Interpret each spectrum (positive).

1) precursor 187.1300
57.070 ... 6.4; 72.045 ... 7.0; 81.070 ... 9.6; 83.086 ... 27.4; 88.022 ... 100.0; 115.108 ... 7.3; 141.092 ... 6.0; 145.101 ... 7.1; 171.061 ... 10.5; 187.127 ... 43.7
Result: No confident match or formula. Eluted at 0.1 min.

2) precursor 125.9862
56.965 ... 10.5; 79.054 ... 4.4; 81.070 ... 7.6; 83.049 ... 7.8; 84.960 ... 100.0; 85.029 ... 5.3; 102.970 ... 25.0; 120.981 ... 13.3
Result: Probably not a sample metabolite as such: calcium adduct ion, CaC3H4NO2+. Eluted at 0.6 min.

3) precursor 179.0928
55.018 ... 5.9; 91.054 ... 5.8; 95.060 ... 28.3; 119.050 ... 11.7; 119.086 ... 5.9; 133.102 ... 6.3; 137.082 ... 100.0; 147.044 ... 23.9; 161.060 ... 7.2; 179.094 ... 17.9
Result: C8H11N4O+; most likely C8H10N4O as [M+H]+. No structure assigned. This scan alone may not settle the call. Eluted at 0.5 min.
Peaks: 179.094 precursor; 137.082 C6H9N4+ loss of C2H2O; 95.060 C5H7N2+ loss of C3H4N2O; 55.018 C3H3O+

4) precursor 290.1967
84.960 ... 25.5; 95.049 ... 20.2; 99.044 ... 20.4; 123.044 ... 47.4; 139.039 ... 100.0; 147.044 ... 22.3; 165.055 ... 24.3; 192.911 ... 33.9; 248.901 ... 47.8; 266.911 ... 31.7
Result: Best ion formula, uncertain: C14H28NO5+. This scan alone may not settle the call. Eluted at 0.7 min.
Peaks: 147.044 C9H7O2+; 139.039 C7H7O3+; 123.044 C7H7O2+; 99.044 C5H7O2+; 95.049 C6H7O+

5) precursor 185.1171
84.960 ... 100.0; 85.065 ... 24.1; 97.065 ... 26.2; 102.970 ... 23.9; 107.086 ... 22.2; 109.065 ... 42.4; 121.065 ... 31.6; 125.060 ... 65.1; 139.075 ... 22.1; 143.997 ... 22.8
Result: C10H17O3+; most likely C10H16O3 as [M+H]+. No structure assigned. Eluted at 0.8 min.
Peaks: 139.075 C8H11O2+ loss of C2H6O; 125.060 C7H9O2+ loss of C3H8O; 121.065 C8H9O+ loss of C2H8O2; 109.065 C7H9O+ loss of C3H8O2; 107.086 C8H11+ loss of C2H6O3; 97.065 C6H9O+ loss of C4H8O2; 85.065 C5H9O+

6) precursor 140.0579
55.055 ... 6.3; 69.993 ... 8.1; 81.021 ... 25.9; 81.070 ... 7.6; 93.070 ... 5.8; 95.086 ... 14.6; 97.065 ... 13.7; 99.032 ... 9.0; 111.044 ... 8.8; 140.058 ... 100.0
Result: Low-mass fragments fit 111.044 C6H7O2+. Eluted at 0.4 min.

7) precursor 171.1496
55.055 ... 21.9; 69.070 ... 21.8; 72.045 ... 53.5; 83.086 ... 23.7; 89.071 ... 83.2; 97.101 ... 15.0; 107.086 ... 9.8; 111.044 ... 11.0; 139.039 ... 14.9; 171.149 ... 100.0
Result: Tentatively 3-Cyclohexyl-1,1-dimethylurea, CN(C)C(=O)NC1CCCCC1 or a related isomer (C9H18N2O, [M+H]+). This scan alone may not settle the call. Eluted at 0.1 min.
Peaks: 171.149 precursor; 107.086 C8H11+ loss of CH8N2O; 97.101 C7H13+ loss of C2H6N2O; 89.071 C3H9N2O+ loss of C6H10; 83.086 C6H11+ loss of C3H8N2O; 72.045 C3H6NO+ loss of C6H13N; 69.070 C5H9+; 55.055 C4H7+
Structure candidates for C9H18N2O [M+H]+, most likely first: 3-Cyclohexyl-1,1-dimethylurea, CN(C)C(=O)NC1CCCCC1, p=47%; none of these, p=53%

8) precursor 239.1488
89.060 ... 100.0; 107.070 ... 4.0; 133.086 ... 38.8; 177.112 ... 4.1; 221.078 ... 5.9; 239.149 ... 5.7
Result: [M+H]+ of C10H22O6, probably pentaethylene glycol, OCCOCCOCCOCCOCCO. Class: Organooxygen compounds. Eluted at 0.7 min.
Peaks: 239.149 precursor; 177.112 C8H17O4+ (piece *CCOCCOCCOCCO); 107.070 C4H11O3+ (piece *OCCOCCO); 89.060 C4H9O2+ (piece *CCOCCO)
Structure candidates for C10H22O6 [M+H]+, most likely first: pentaethylene glycol, OCCOCCOCCOCCOCCO, p=88%; none of these, p=12%

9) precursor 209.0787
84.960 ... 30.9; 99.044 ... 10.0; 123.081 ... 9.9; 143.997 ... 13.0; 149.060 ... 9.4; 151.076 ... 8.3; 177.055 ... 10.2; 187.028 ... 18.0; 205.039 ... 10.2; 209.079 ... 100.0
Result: Composition C9H14NaO4+; not identified further. This ion alone may not settle the call. Eluted at 0.7 min.

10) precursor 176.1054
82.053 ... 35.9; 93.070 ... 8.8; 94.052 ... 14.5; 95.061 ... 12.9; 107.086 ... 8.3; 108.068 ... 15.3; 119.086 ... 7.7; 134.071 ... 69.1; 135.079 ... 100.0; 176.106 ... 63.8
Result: Best ion formula, uncertain: C9H15NNaO+. This ion alone may not settle the call. Eluted at 0.1 min.

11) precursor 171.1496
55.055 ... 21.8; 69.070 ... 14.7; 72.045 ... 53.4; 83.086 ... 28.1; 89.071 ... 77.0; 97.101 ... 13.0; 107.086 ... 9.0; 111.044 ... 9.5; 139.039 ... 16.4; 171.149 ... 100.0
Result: C9H19N2O+; most likely C9H18N2O as [M+H]+. No structure assigned. Eluted at 0.4 min.
Peaks: 171.149 precursor; 107.086 C8H11+ loss of CH8N2O; 97.101 C7H13+ loss of C2H6N2O; 89.071 C3H9N2O+ loss of C6H10; 83.086 C6H11+ loss of C3H8N2O; 72.045 C3H6NO+ loss of C6H13N; 69.070 C5H9+; 55.055 C4H7+
Structure candidates for C9H18N2O [M+H]+, most likely first: 3-Cyclohexyl-1,1-dimethylurea, CN(C)C(=O)NC1CCCCC1, p=30%; none of these, p=70%

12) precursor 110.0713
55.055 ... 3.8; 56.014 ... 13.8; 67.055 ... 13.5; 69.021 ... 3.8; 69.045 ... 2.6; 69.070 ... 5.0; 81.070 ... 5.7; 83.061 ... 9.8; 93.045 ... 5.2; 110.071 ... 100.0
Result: C5H8N3+; most likely C5H7N3 as [M+H]+. No structure assigned. Eluted at 0.4 min.

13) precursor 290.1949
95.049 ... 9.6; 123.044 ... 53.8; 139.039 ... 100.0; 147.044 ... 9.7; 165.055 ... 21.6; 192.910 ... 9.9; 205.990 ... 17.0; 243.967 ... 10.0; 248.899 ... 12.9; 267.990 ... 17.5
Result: Best ion formula, uncertain: C14H28NO5+. This scan alone may not settle the call. Eluted at 0.8 min.
Peaks: 147.044 C9H7O2+; 139.039 C7H7O3+; 123.044 C7H7O2+; 95.049 C6H7O+

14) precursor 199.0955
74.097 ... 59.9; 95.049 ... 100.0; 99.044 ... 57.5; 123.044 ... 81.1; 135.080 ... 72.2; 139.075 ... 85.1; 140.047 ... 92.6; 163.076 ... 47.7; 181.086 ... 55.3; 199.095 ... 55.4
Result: Precursor loses H2O to 181.086, 2 H2O to 163.076, C2H4O2 to 139.075. Low-mass fragments fit 123.044 C7H7O2+, 99.044 C5H7O2+, 95.049 C6H7O+. Eluted at 0.8 min.

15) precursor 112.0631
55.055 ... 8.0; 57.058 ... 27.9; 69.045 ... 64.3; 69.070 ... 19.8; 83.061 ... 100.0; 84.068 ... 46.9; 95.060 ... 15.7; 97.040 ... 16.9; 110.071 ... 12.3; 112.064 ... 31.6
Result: Precursor loses CO to 84.068. Low-mass fragments fit 97.040 C4H5N2O+, 95.060 C5H7N2+, 83.061 C4H7N2+, 69.045 C3H5N2+, 55.055 C4H7+. Eluted at 0.3 min.

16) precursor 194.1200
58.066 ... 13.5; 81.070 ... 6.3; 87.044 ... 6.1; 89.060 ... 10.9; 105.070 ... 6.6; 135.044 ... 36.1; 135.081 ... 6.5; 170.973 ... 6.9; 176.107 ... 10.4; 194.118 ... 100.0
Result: C11H16NO2+; most likely C11H15NO2 as [M+H]+. No structure assigned. Eluted at 0.7 min.
Peaks: 194.118 precursor; 176.107 C11H14NO+ loss of H2O; 135.044 C8H7O2+ loss of C3H9N; 105.070 C8H9+ loss of C3H7NO2; 87.044 C4H7O2+; 81.070 C6H9+; 58.066 C3H8N+

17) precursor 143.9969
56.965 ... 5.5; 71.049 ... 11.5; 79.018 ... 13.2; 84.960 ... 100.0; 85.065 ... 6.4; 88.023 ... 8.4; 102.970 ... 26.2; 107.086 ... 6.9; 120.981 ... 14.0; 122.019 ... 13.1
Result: Reads as inorganic or metal-containing ion. Eluted at 0.8 min.

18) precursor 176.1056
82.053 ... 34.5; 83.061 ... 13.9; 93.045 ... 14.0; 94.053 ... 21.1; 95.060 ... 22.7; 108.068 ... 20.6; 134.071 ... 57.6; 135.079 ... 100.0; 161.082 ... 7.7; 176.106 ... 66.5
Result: Low-mass fragments fit 134.071 C7H8N3+. Eluted at 0.5 min.

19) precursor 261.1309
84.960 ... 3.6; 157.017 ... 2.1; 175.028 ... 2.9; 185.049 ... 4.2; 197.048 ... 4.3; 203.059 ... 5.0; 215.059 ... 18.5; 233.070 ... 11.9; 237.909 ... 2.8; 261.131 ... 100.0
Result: Composition C10H22NaO6+; not identified further. This ion alone may not settle the call. Eluted at 0.7 min.

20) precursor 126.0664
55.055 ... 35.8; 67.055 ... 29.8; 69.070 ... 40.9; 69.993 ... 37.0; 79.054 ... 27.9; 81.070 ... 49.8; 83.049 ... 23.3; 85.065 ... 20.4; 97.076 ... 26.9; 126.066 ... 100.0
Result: Composition C5H8N3O+; not identified further. This scan alone may not settle the call. Eluted at 0.3 min.

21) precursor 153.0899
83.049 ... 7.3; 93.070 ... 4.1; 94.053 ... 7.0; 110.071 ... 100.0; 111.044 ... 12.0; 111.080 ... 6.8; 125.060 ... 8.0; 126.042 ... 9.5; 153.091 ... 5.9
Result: C9H13O2+; most likely C9H12O2 as [M+H]+. No structure assigned. Eluted at 0.2 min.

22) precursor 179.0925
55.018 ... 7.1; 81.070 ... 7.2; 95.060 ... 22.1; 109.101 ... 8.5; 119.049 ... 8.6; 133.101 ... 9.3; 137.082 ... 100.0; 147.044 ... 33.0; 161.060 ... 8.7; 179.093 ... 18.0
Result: C8H11N4O+; most likely C8H10N4O as [M+H]+. No structure assigned. This scan alone may not settle the call. Eluted at 0.1 min.
Peaks: 179.093 precursor; 137.082 C6H9N4+ loss of C2H2O; 95.060 C5H7N2+ loss of C3H4N2O; 81.070 C6H9+ loss of C2H2N4O; 55.018 C3H3O+

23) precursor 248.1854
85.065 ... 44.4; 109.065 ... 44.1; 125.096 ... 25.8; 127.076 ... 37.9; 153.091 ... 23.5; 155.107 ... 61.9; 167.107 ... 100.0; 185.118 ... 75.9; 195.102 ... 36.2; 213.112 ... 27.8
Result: C12H26NO4+; most likely C12H22O4 as [M+NH4]+. No structure assigned. Eluted at 0.8 min.
Peaks: 185.118 C10H17O3+ loss of C2H9NO; 167.107 C10H15O2+ loss of C2H11NO2; 155.107 C9H15O2+ loss of C3H11NO2; 153.091 C9H13O2+ loss of C3H13NO2; 127.076 C7H11O2+; 109.065 C7H9O+; 85.065 C5H9O+

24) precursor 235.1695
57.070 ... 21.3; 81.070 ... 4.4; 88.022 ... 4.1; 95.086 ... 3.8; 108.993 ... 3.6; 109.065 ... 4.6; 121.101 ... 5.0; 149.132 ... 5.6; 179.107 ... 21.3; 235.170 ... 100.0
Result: Tentatively 3,5-Ditert-butyl-4-hydroxybenzaldehyde, CC(C)(C)c1cc(C=O)cc(C(C)(C)C)c1O or a related isomer (C15H22O2, [M+H]+). Eluted at 0.1 min.
Peaks: 235.170 precursor; 179.107 C11H15O2+ loss of C4H8; 149.132 C11H17+ loss of C4H6O2; 109.065 C7H9O+; 95.086 C7H11+; 81.070 C6H9+; 57.070 C4H9+
Structure candidates for C15H22O2 [M+H]+, most likely first: 3,5-Ditert-butyl-4-hydroxybenzaldehyde, CC(C)(C)c1cc(C=O)cc(C(C)(C)C)c1O, p=41%; 3,5-Di-tert-butylsalicylaldehyde, CC(C)(C)c1cc(C=O)c(O)c(C(C)(C)C)c1, p=6%; none of these, p=53%

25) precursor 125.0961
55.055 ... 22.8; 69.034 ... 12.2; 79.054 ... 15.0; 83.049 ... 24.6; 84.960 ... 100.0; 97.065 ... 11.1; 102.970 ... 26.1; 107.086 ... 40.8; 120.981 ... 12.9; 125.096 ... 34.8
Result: C8H13O+; most likely C8H12O as [M+H]+. No structure assigned. Eluted at 0.8 min.

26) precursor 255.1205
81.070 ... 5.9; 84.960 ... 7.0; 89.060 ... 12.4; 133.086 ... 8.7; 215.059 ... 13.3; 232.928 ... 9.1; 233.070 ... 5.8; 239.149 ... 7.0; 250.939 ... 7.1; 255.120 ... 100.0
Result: C11H20NaO5+; most likely C11H20O5 as [M+Na]+. No structure assigned. Eluted at 0.8 min.
Peaks: 255.120 precursor; 89.060 C4H9O2+; 81.070 C6H9+

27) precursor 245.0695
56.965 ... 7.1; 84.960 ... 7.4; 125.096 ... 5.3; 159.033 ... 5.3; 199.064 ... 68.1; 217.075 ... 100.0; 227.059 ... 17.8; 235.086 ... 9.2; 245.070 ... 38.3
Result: Reads as metal adduct ion. Eluted at 0.8 min.

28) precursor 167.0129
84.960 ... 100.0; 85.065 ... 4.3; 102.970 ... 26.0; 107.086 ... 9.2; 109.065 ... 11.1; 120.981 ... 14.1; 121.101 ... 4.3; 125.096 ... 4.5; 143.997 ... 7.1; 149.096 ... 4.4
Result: Reads as inorganic or metal-containing ion. Eluted at 0.6 min.

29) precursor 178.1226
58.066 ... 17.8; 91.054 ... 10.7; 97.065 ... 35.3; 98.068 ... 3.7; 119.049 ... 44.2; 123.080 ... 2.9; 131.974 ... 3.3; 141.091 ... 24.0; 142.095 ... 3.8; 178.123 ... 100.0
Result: Best ion formula, uncertain: C11H16NO+. Eluted at 0.6 min.
Peaks: 178.123 precursor; 119.049 C8H7O+ loss of C3H9N; 97.065 C6H9O+ loss of C5H7N; 91.054 C7H7+ loss of C4H9NO; 58.066 C3H8N+

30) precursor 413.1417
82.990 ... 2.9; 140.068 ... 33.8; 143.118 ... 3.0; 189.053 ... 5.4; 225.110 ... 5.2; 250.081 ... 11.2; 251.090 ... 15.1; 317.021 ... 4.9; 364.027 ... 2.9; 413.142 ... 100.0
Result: Composition C17H26NaO10+; not identified further. This scan alone may not settle the call. Eluted at 0.7 min.

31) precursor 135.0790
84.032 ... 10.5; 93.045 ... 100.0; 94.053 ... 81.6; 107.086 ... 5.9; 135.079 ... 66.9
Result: Low-mass fragments fit 107.086 C8H11+, 93.045 C5H5N2+. Eluted at 0.0 min.

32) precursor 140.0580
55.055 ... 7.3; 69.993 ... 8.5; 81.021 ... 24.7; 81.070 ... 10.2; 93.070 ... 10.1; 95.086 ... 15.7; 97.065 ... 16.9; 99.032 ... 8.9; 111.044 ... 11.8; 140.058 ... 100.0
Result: Low-mass fragments fit 111.044 C6H7O2+. Eluted at 0.2 min.

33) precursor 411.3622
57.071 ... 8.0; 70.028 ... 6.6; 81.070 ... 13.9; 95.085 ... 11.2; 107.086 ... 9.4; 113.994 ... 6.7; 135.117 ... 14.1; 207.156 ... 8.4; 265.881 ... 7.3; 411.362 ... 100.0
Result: Best ion formula, uncertain: C29H47O+. Eluted at 0.3 min.
Peaks: 411.362 precursor; 135.117 C10H15+; 107.086 C8H11+; 95.085 C7H11+; 81.070 C6H9+; 57.071 C4H9+
Structure candidates for C29H46O [M+H]+, most likely first: CCC(CCC(C)C1CCC2C3CC(=O)C4=CC=CCC4(C)C3CCC12C)C(C)C, p=20%; C=C1C(=O)CC2CCC3(C)C4CCC5(C)C(C(C)CCCC(C)C)CCC5C4CC123, p=13%; CC1=CC2CCC3(C)C4CCC5(C)C(C(C)CCCC(C)C)CCC5C4CC23C1=O, p=10%; C=CC1C(=O)CCC2(C)C1=CCC1C2CCC2(C)C(C(C)CCCC(C)C)CCC12, p=7%; 5DFB5B8A-B23B-476A-A16D-E3081D5A7195, CCC(CCC(C)C1CCC2C3CCC4=CC=CC(=O)C4(C)C3CCC12C)C(C)C, p=5%; none of these, p=45%

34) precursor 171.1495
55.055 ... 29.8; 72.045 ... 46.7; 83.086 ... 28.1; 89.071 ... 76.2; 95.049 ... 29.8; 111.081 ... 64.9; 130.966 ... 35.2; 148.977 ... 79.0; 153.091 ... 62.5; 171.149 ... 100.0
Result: C9H19N2O+; most likely C9H18N2O as [M+H]+. No structure assigned. This scan alone may not settle the call. Eluted at 0.7 min.
Peaks: 171.149 precursor; 111.081 C7H11O+ loss of C2H8N2; 89.071 C3H9N2O+ loss of C6H10; 83.086 C6H11+ loss of C3H8N2O; 72.045 C3H6NO+ loss of C6H13N; 55.055 C4H7+
Structure candidates for C9H18N2O [M+H]+, most likely first: 3-Cyclohexyl-1,1-dimethylurea, CN(C)C(=O)NC1CCCCC1, p=19%; none of these, p=81%

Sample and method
Source: Homo sapiens
MS platform: Q Exactive
Method: C18 positive ESI, Q Exactive
Extract: ethanol-water (9:1)
Material: arm skin
Clinical group: healthy
Data set: Amerindians UrbanizationGradient
Accession: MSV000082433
